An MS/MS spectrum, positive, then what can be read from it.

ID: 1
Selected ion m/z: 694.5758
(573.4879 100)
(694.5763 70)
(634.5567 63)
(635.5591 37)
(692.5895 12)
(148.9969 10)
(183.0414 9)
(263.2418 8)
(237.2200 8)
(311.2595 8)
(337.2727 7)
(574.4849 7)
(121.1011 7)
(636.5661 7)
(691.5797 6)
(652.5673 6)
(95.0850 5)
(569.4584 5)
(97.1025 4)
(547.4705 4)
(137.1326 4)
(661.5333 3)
Losses from the precursor: C2H4O2 to 634.5567. tR 11.8 min.

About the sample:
Source given for the study: food metagenome
MS platform: maXis
Preparation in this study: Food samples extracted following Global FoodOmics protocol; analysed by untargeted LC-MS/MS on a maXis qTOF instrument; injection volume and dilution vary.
Sample: method: dilution 1x; material: avocado
Dataset: GFOP - subsets - Qemistree
Tags: food, global foodomics
MassIVE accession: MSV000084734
